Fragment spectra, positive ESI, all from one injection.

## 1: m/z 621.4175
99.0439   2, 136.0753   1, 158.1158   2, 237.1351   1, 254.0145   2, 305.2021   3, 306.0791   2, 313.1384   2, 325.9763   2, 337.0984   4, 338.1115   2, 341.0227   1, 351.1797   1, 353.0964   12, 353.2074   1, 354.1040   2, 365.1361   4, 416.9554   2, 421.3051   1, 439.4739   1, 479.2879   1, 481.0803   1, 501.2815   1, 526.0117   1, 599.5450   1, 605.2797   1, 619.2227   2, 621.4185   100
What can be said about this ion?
Small ions: 136.0753 C8H10NO+, 99.0439 C5H7O2+. No formula scored well. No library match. Observed at 5.6 min.

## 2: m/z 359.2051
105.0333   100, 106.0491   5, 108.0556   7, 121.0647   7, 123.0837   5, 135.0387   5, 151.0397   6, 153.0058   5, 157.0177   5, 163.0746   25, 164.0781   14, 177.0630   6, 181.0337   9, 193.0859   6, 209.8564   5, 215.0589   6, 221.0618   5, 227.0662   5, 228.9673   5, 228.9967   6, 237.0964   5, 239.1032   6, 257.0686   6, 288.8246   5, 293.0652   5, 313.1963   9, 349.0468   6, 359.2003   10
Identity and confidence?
Tentative formulas, best first: C18H31O7+ (42% of fragment height). Top candidate: [M+H]+ of C18H30O7. If C18H31O7+: fragments: 237.0964 C9H17O7+, 193.0859 C11H13O3+, 181.0337 C5H9O7+, 163.0746 C10H11O2+, 121.0647 C8H9O+, 105.0333 C7H5O+. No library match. Observed at 4.6 min.

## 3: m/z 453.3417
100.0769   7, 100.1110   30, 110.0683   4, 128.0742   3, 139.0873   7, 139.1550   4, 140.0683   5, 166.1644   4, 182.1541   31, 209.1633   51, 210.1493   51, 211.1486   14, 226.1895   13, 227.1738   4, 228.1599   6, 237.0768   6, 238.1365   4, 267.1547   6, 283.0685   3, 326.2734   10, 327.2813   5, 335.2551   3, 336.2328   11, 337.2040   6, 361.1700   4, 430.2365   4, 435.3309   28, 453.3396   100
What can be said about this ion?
Tentative composition C24H45N4O4+. Confidence 0.63. Observed at 3.6 min.
Peak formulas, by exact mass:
- m/z 100.1110 C6H14N+
- m/z 140.0683 C5H8N4O+•
- m/z 182.1541 C11H20NO+
- m/z 209.1633 C12H21N2O+
- m/z 210.1493 C12H20NO2+
- m/z 211.1486 C16H19+
- m/z 227.1738 C12H23N2O2+
- m/z 228.1599 C12H22NO3+
- m/z 435.3309 C24H43N4O3+ loss of H2O
- m/z 453.3396 C24H45N4O4+ precursor

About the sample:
Species: Homo sapiens
Mass spectrometer: maXis
Study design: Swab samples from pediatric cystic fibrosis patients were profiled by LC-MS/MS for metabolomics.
Method: maXis LC-MS/MS
Clinical group: pediatric cystic fibrosis
Project: Pediatric CF samples
